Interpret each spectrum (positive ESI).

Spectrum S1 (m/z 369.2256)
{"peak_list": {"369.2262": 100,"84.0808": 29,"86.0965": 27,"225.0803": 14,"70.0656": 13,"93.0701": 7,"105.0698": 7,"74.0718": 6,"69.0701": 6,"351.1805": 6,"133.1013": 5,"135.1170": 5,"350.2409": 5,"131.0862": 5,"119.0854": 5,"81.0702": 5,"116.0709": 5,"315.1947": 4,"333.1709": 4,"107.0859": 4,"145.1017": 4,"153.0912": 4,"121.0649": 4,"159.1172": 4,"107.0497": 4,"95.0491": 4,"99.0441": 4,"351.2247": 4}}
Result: Losses from the precursor: 3 H2O to 315.1947. By mass alone: 105.0698 C8H9+, 93.0701 C7H9+, 86.0965 C5H12N+, 84.0808 C5H10N+, 70.0656 C4H8N+. Commonly read as 86.0965 (leucine or isoleucine immonium), 84.0808 (lysine or pipecolate immonium), 70.0656 (proline immonium), though other structures fit. RT 3.2 min.

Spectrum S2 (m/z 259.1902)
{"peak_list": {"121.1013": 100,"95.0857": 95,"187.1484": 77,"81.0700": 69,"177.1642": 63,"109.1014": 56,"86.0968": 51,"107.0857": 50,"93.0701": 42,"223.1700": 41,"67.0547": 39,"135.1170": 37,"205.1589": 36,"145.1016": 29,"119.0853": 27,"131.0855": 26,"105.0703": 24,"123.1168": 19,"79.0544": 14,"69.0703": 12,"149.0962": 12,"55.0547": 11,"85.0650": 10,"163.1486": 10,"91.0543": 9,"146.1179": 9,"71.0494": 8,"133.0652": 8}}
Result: Losses from the precursor: 2 H2O to 223.1700, 3 H2O to 205.1589. By mass alone: 109.1014 C8H13+, 95.0857 C7H11+, 86.0968 C5H12N+, 81.0700 C6H9+, 67.0547 C5H7+. Commonly read as 86.0968 (leucine or isoleucine immonium), though other structures fit. RT 3.3 min.

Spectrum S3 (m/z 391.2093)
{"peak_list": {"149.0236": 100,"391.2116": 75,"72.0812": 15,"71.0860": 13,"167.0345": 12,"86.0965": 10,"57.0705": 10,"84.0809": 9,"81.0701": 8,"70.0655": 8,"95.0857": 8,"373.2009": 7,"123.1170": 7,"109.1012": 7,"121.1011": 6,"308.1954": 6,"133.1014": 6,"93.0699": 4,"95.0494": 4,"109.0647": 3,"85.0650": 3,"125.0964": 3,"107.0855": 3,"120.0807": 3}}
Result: By mass alone: 86.0965 C5H12N+, 84.0809 C5H10N+, 72.0812 C4H10N+, 71.0860 C5H11+, 57.0705 C4H9+. RT 3.2 min.

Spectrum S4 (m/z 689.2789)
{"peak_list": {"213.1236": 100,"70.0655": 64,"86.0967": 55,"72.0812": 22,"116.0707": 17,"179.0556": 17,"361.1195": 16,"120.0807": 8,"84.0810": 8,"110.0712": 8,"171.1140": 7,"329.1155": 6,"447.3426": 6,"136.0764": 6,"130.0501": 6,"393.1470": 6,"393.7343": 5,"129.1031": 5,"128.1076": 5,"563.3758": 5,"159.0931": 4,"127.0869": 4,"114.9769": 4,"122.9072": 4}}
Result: Ion formula probably C34H42N4NaO10+. This ion alone may not settle the call. (p = 0.70). RT 3.2 min.

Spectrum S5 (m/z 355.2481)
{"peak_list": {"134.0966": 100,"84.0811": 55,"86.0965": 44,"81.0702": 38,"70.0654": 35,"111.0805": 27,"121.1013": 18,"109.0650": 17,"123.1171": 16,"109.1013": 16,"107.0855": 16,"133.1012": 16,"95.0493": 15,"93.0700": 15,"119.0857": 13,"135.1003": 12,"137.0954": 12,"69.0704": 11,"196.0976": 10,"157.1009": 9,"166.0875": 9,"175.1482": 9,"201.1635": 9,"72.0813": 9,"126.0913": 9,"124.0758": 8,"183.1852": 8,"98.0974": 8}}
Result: By mass alone: 134.0966 C9H12N+, 86.0965 C5H12N+, 84.0811 C5H10N+, 81.0702 C6H9+, 70.0654 C4H8N+. Commonly read as 86.0965 (leucine or isoleucine immonium), 84.0811 (lysine or pipecolate immonium), 70.0654 (proline immonium), though other structures fit. RT 3.2 min.

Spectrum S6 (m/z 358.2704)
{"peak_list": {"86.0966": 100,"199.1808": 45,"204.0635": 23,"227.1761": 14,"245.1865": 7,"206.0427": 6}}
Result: Peaks explained: 245.1865 C12H25N2O3+, 227.1761 C12H23N2O2+, 199.1808 C11H23N2O+, 86.0966 C5H12N+. C18H36N3O4+; most likely C18H35N3O4 as [M+H]+. No structure assigned. (p = 0.97). RT 3.1 min.
Structure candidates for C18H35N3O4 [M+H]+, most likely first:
  Leu-leu-leu, CC(C)CC(N)C(=O)NC(CC(C)C)C(=O)NC(CC(C)C)C(=O)O, p=0.15
  Ile-Ile-Ile, CCC(C)C(N)C(=O)NC(C(=O)NC(C(=O)O)C(C)CC)C(C)CC, p=0.04
  something else, p=0.81

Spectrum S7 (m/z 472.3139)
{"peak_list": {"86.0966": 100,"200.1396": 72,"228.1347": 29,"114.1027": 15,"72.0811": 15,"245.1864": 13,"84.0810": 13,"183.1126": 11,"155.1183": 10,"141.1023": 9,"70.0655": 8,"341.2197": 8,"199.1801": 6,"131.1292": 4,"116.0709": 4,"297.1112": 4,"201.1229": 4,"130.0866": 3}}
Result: C22H42N5O6+; most likely C22H41N5O6 as [M+H]+. No structure assigned. (p = 0.89). RT 3.3 min.

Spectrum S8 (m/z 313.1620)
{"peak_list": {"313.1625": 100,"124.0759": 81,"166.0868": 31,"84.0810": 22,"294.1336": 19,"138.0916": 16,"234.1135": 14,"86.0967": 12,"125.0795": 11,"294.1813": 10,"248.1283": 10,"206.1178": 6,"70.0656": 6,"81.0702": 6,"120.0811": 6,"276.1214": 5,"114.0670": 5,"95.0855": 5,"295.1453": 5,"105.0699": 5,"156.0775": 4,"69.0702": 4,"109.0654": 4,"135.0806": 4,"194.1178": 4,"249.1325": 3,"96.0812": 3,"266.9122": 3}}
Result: By mass alone: 138.0916 C8H12NO+, 124.0759 C7H10NO+, 86.0967 C5H12N+, 84.0810 C5H10N+, 70.0656 C4H8N+. Commonly read as 84.0810 (lysine or pipecolate immonium), though other structures fit. RT 3.1 min.

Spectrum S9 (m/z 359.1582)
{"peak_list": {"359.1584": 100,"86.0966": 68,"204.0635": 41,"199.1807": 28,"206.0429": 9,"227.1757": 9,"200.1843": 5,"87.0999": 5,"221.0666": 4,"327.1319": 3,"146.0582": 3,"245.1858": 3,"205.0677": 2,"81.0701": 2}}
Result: C17H24N2NaO5+; most likely C17H24N2O5 as [M+Na]+. No structure assigned. (p = 0.79). RT 3.1 min.

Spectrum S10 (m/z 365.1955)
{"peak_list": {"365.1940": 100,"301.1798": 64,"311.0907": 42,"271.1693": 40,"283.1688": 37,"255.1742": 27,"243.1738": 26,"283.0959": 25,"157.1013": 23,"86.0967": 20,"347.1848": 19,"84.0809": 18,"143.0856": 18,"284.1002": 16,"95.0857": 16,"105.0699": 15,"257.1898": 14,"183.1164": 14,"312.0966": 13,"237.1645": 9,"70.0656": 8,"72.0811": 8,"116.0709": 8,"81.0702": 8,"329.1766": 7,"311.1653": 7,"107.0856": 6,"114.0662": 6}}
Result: Losses from the precursor: H2O to 347.1848, 3 H2O to 311.1653, CH2O2 + H2O to 301.1798. By mass alone: 157.1013 C12H13+, 143.0856 C11H11+, 95.0857 C7H11+, 86.0967 C5H12N+, 84.0809 C5H10N+. Commonly read as 86.0967 (leucine or isoleucine immonium), 84.0809 (lysine or pipecolate immonium), though other structures fit. RT 3.2 min.

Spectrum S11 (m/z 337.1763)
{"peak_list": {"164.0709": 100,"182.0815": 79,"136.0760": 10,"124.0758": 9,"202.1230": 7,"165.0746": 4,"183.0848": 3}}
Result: C17H25N2O5+; most likely C17H24N2O5 as [M+H]+. No structure assigned. This ion alone may not settle the call. (p = 0.73). RT 3.2 min.

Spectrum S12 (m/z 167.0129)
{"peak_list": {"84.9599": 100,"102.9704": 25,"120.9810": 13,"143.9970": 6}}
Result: Likely inorganic or metal-containing ion. (p = 0.80). RT 3.3 min.

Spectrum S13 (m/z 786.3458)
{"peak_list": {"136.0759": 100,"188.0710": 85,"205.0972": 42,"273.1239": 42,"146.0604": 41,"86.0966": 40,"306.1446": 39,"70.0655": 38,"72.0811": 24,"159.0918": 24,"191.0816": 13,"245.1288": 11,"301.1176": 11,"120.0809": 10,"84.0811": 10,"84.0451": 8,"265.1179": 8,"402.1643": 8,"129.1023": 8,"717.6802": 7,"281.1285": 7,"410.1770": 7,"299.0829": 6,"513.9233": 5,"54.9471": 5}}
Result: By mass alone: 159.0918 C10H11N2+, 136.0759 C8H10NO+, 86.0966 C5H12N+, 72.0811 C4H10N+, 70.0655 C4H8N+. Commonly read as 159.0918 (tryptophan immonium), 136.0759 (tyrosine immonium), 86.0966 (leucine or isoleucine immonium), though other structures fit. RT 3.2 min.

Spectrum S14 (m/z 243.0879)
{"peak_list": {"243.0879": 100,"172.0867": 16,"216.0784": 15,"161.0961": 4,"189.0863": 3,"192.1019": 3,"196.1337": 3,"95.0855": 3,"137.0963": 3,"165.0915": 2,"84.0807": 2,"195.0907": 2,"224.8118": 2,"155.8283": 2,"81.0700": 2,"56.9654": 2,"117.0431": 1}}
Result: Losses from the precursor: HCN to 216.0784. [M+H]+ of C12H10N4O2; a weak lead is lumichrome, Cc1cc2nc3[nH]c(=O)[nH]c(=O)c3nc2cc1C or something close to it. RT 3.2 min.

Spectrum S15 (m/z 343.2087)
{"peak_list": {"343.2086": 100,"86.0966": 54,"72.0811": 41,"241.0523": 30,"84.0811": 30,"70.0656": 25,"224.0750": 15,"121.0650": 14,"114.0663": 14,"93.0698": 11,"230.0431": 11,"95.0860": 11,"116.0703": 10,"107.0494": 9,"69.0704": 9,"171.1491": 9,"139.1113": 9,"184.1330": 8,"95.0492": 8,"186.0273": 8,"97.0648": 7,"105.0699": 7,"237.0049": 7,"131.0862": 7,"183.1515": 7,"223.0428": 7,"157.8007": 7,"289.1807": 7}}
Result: Ion formula probably C14H27N6O4+. This spectrum alone may not be enough to confirm it. (p = 0.55). RT 3.2 min.
Structure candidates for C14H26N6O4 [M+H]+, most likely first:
  alanylprolylarginine, CC(N)C(=O)N1CCCC1C(=O)NC(CCCN=C(N)N)C(=O)O, p=0.30
  something else, p=0.70

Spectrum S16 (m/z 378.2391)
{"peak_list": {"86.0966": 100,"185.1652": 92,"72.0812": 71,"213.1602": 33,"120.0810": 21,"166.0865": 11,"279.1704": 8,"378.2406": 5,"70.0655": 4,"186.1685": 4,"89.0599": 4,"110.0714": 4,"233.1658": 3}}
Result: Peaks explained: 213.1602 C11H21N2O2+, 185.1652 C10H21N2O+, 86.0966 C5H12N+, 72.0812 C4H10N+. [M+H]+ of C20H31N3O4; a weak lead is Val-Ile-Phe, CCC(C)C(NC(=O)C(N)C(C)C)C(=O)NC(Cc1ccccc1)C(=O)O or something close to it. (p = 0.52). RT 3.1 min.
Structure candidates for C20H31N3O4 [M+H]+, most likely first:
  Val-Leu-Phe, CC(C)CC(NC(=O)C(N)C(C)C)C(=O)NC(Cc1ccccc1)C(=O)O, p=0.19
  Val-Ile-Phe, CCC(C)C(NC(=O)C(N)C(C)C)C(=O)NC(Cc1ccccc1)C(=O)O, p=0.08
  something else, p=0.73

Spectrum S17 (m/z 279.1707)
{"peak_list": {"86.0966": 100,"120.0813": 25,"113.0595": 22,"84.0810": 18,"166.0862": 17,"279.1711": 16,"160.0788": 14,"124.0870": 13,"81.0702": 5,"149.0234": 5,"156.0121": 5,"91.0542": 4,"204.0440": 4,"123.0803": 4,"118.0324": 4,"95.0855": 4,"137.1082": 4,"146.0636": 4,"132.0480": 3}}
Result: Main product ions: 120.0813 C8H10N+, 113.0595 C6H9O2+, 86.0966 C5H12N+, 84.0810 C5H10N+. [M+H]+ of C15H22N2O3; a weak lead is H-Leu-Phe-OH, CC(C)CC(N)C(=O)NC(Cc1ccccc1)C(=O)O or something close to it. (p = 0.69). RT 3.2 min.
Structure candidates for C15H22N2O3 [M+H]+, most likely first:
  H-Leu-Phe-OH, CC(C)CC(N)C(=O)NC(Cc1ccccc1)C(=O)O, p=0.24
  H-Ile-Phe, CCC(C)C(N)C(=O)NC(Cc1ccccc1)C(=O)O, p=0.06
  something else, p=0.70

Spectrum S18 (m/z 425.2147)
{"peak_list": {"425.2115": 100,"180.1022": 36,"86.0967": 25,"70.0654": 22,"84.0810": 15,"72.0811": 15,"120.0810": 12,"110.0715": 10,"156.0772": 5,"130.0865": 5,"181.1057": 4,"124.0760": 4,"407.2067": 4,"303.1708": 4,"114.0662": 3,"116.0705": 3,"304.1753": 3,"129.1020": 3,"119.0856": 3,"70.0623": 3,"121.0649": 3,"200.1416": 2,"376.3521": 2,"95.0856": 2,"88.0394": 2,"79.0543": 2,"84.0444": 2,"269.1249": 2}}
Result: By mass alone: 120.0810 C8H10N+, 86.0967 C5H12N+, 84.0810 C5H10N+, 72.0811 C4H10N+, 70.0654 C4H8N+. Commonly read as 120.0810 (phenylalanine immonium), 86.0967 (leucine or isoleucine immonium), 84.0810 (lysine or pipecolate immonium), though other structures fit. Formula candidates: C18H29N6O6+ (score 0.16, explains 93%). RT 3.3 min.

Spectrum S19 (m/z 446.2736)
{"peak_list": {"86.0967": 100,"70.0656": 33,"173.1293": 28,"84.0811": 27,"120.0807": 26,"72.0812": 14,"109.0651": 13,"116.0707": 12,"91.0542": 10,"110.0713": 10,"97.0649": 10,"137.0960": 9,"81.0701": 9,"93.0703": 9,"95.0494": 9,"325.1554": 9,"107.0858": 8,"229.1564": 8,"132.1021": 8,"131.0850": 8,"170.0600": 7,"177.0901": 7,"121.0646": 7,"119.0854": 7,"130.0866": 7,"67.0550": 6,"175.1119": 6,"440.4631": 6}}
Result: By mass alone: 120.0807 C8H10N+, 86.0967 C5H12N+, 84.0811 C5H10N+, 72.0812 C4H10N+, 70.0656 C4H8N+. Commonly read as 120.0807 (phenylalanine immonium), 86.0967 (leucine or isoleucine immonium), 84.0811 (lysine or pipecolate immonium), though other structures fit. RT 3.2 min.
